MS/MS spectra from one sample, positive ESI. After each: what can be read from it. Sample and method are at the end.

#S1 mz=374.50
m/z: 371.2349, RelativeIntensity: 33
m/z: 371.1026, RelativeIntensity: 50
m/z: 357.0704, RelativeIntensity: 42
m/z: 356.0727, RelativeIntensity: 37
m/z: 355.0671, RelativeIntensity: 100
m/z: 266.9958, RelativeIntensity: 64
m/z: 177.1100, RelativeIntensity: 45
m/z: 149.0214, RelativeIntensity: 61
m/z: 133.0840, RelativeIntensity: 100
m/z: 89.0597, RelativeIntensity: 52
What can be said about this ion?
Likely siloxane background ion. This scan alone may not settle the call. Eluted at 551 s.

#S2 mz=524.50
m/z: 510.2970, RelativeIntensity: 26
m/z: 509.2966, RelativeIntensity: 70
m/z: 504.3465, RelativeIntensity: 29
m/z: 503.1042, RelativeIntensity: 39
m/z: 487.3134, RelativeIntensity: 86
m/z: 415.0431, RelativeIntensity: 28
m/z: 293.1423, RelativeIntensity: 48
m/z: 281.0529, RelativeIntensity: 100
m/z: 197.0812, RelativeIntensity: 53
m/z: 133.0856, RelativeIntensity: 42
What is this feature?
Likely siloxane background ion. This scan alone may not settle the call. Eluted at 551 s.

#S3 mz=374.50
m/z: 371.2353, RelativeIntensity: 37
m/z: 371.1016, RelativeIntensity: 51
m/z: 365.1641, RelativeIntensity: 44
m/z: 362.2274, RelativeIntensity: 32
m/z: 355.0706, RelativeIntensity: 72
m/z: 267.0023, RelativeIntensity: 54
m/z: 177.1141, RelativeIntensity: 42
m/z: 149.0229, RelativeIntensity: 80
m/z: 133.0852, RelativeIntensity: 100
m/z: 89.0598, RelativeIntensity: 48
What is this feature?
Likely siloxane background ion. This scan alone may not settle the call. Eluted at 552 s.

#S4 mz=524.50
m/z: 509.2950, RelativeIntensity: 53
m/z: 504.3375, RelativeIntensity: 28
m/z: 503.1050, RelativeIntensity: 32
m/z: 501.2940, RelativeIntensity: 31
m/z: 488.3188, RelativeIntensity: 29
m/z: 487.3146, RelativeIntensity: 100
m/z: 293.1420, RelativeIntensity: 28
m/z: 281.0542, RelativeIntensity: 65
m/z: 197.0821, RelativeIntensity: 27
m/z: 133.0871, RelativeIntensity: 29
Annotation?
Likely siloxane background ion. This scan alone may not settle the call. Eluted at 552 s.

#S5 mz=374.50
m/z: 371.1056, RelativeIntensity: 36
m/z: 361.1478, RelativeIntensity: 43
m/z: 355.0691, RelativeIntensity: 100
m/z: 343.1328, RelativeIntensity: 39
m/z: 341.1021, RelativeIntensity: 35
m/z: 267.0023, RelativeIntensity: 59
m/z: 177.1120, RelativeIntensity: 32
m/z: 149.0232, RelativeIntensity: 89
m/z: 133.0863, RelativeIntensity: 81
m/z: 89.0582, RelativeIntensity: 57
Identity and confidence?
Likely siloxane background ion. This scan alone may not settle the call. Eluted at 552 s.

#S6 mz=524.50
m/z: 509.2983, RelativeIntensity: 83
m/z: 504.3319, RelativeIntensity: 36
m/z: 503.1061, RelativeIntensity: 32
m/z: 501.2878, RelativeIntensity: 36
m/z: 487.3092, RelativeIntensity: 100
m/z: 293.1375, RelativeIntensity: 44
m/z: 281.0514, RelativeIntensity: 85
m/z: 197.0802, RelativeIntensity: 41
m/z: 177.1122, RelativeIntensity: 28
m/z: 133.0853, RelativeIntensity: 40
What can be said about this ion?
Likely siloxane background ion. This scan alone may not settle the call. Eluted at 552 s.

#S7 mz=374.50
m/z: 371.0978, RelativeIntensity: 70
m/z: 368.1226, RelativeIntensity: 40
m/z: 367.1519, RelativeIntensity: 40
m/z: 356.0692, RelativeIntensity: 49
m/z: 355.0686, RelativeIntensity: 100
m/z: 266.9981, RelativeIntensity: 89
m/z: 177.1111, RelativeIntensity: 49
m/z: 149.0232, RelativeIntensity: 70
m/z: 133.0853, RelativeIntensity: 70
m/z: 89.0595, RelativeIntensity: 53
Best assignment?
Likely siloxane background ion. This scan alone may not settle the call. Eluted at 553 s.

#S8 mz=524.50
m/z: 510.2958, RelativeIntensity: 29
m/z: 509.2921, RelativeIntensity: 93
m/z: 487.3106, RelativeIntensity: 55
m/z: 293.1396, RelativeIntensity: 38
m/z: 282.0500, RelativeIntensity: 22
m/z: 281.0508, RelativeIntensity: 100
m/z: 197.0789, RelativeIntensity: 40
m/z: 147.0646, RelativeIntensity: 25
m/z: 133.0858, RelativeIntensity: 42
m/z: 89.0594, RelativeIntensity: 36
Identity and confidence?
Likely siloxane background ion. This scan alone may not settle the call. Eluted at 553 s.

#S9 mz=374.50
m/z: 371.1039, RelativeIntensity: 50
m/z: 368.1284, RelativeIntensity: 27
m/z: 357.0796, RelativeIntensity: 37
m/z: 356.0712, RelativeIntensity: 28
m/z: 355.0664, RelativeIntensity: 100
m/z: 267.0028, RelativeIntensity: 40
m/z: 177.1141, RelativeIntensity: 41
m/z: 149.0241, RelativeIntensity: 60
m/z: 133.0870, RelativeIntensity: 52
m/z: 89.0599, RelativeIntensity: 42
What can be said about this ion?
Likely siloxane background ion. This scan alone may not settle the call. Eluted at 554 s.

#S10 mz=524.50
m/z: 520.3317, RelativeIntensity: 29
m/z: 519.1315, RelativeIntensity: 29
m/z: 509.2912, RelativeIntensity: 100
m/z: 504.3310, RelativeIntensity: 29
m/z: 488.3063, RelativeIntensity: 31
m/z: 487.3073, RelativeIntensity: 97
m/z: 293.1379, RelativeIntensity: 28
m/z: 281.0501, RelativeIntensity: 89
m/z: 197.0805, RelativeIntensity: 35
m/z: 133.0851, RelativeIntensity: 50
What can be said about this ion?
Likely siloxane background ion. This scan alone may not settle the call. Eluted at 554 s.

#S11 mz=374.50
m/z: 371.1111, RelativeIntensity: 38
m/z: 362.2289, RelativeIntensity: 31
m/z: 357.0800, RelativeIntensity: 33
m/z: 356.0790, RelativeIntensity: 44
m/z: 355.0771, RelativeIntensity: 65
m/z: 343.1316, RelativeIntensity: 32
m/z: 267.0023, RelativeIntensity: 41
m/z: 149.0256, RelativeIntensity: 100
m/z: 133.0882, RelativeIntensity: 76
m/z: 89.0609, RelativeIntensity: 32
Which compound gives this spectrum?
Likely siloxane background ion. This scan alone may not settle the call. Eluted at 554 s.

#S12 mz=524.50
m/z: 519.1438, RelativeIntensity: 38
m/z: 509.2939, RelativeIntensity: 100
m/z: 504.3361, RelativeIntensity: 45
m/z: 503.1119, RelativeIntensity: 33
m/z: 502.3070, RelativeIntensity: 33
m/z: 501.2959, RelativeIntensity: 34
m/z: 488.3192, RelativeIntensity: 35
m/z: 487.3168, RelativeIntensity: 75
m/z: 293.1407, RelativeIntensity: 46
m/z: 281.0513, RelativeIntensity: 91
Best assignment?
Likely siloxane background ion. This scan alone may not settle the call. Eluted at 554 s.

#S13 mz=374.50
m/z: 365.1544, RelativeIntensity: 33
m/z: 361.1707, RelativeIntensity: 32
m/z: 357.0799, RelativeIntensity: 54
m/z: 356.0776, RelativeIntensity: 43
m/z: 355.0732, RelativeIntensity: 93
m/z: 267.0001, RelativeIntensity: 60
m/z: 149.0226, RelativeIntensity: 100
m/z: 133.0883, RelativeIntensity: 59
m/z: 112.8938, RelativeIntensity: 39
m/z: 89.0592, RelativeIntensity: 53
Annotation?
Likely siloxane background ion. This scan alone may not settle the call. Eluted at 555 s.

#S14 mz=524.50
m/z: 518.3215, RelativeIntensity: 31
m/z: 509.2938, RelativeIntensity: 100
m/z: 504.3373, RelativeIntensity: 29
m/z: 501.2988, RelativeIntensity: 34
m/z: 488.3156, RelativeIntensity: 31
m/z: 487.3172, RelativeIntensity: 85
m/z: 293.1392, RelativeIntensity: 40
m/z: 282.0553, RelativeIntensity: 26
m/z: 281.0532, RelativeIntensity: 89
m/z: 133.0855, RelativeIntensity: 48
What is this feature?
Likely siloxane background ion. This scan alone may not settle the call. Eluted at 555 s.

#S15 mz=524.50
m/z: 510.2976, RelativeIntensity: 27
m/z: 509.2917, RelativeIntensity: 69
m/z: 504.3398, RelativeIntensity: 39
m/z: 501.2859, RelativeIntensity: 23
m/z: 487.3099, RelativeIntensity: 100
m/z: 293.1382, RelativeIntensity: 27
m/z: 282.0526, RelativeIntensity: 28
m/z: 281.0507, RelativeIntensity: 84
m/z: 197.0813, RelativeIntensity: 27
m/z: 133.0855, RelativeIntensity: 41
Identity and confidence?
Likely siloxane background ion. This scan alone may not settle the call. Eluted at 556 s.

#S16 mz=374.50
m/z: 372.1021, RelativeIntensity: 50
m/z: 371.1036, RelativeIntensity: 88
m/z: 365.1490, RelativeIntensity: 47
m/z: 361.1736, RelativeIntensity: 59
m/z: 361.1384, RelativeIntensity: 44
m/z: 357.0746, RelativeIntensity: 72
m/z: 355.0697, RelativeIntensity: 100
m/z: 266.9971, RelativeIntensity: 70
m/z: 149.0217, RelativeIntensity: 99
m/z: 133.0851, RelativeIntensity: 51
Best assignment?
Likely siloxane background ion. This scan alone may not settle the call. Eluted at 556 s.

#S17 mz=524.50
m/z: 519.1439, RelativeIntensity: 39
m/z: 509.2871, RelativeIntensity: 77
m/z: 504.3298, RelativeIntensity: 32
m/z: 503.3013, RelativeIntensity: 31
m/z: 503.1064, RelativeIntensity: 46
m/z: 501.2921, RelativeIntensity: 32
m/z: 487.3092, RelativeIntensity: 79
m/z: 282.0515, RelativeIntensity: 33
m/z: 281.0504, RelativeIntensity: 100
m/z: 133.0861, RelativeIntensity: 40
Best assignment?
Likely siloxane background ion. This scan alone may not settle the call. Eluted at 556 s.

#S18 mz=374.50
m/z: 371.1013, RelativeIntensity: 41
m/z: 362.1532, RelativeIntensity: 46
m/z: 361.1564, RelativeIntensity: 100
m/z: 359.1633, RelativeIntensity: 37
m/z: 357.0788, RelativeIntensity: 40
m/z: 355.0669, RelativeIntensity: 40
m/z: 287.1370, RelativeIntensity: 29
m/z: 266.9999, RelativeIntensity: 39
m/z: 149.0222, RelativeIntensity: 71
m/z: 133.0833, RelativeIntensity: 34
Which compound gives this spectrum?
Likely siloxane background ion. This scan alone may not settle the call. Eluted at 557 s.

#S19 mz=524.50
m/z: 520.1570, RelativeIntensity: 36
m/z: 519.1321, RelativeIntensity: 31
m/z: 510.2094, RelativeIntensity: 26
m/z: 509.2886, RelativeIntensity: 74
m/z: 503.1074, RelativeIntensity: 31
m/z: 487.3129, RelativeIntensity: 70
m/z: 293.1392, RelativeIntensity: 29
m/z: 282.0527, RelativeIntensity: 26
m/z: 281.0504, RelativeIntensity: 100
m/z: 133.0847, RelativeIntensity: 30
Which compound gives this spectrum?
Likely siloxane background ion. This scan alone may not settle the call. Eluted at 557 s.

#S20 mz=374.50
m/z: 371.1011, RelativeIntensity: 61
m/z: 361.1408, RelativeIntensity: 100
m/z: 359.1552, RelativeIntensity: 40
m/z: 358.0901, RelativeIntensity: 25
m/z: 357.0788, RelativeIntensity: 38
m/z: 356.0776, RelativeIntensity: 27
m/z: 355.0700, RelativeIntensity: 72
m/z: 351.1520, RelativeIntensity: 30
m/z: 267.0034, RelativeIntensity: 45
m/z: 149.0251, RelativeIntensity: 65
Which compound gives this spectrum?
Likely siloxane background ion. This scan alone may not settle the call. Eluted at 558 s.

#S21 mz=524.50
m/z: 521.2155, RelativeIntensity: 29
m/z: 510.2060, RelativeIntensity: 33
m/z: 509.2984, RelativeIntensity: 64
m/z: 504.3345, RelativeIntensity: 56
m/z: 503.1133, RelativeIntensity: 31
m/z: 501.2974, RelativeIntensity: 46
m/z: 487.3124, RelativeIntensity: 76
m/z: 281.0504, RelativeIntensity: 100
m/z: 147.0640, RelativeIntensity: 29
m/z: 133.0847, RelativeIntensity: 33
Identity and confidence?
Likely siloxane background ion. This scan alone may not settle the call. Eluted at 558 s.

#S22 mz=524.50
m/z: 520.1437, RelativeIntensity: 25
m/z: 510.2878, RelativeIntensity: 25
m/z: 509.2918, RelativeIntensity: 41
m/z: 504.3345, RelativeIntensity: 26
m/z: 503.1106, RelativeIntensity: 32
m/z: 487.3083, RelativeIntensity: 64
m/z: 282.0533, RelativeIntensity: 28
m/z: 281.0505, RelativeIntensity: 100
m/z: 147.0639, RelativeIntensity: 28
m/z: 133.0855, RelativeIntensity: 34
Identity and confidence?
Likely siloxane background ion. This scan alone may not settle the call. Eluted at 559 s.

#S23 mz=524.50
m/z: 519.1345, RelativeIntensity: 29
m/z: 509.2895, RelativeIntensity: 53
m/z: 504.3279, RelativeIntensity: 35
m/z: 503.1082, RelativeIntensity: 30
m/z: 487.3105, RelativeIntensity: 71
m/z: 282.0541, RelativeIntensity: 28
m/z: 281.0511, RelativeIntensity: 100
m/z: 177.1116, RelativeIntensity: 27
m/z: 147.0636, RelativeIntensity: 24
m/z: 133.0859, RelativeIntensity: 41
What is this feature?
Likely siloxane background ion. This scan alone may not settle the call. Eluted at 559 s.

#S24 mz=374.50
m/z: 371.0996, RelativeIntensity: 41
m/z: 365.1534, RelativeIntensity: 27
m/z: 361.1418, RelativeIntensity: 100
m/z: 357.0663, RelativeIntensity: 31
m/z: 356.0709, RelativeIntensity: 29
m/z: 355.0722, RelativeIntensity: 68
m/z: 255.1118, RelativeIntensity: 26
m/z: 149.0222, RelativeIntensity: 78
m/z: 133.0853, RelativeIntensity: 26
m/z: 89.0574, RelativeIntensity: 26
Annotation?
Likely siloxane background ion. This scan alone may not settle the call. Eluted at 560 s.

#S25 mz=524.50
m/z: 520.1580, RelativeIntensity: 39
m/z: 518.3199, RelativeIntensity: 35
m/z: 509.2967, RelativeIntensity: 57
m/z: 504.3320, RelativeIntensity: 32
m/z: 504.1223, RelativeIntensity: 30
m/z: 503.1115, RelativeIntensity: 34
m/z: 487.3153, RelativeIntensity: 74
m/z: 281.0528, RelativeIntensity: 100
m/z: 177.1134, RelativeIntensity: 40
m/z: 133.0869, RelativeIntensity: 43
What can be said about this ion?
Likely siloxane background ion. This scan alone may not settle the call. Eluted at 560 s.

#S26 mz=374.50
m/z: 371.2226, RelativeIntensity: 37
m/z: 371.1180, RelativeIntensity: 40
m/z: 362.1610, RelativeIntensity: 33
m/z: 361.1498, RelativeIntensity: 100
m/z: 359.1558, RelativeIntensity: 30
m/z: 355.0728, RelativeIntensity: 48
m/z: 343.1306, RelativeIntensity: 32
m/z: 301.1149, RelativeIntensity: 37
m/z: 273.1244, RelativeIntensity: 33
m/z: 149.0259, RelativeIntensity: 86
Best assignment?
Likely siloxane background ion. This scan alone may not settle the call. Eluted at 561 s.

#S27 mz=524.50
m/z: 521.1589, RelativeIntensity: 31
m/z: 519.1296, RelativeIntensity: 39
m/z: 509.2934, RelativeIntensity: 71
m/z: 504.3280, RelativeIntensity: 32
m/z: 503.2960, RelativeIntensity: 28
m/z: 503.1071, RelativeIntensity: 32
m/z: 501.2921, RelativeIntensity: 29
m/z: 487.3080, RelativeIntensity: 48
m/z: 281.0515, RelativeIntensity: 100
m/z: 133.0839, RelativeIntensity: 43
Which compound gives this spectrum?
Likely siloxane background ion. This scan alone may not settle the call. Eluted at 561 s.

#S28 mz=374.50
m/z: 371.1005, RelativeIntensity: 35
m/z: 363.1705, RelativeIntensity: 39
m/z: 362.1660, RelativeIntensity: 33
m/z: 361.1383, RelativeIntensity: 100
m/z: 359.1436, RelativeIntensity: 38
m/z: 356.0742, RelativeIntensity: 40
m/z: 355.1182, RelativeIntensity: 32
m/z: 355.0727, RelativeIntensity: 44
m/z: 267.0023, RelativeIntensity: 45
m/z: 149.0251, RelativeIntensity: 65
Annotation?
Likely siloxane background ion. This scan alone may not settle the call. Eluted at 561 s.

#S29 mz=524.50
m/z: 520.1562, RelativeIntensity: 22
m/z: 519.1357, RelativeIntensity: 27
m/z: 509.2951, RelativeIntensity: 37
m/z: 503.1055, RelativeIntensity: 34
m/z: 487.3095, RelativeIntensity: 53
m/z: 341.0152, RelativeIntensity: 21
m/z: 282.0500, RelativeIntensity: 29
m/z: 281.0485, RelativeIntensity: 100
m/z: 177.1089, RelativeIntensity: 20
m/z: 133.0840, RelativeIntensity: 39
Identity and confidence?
Likely siloxane background ion. This scan alone may not settle the call. Eluted at 561 s.

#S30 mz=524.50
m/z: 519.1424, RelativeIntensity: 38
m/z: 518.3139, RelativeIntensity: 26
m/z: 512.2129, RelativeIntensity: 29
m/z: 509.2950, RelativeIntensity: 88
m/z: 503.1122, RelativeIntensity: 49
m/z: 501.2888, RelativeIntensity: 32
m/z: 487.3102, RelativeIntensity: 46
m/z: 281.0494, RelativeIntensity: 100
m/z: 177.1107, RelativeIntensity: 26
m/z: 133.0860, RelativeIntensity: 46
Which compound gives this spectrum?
Likely siloxane background ion. This scan alone may not settle the call. Eluted at 562 s.

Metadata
Source: Homo sapiens
Acquired on: TripleTOF 5600+
Clinical group: NASH with hepatocellular carcinoma
Material: serum
Method: SWATH positive mode
Data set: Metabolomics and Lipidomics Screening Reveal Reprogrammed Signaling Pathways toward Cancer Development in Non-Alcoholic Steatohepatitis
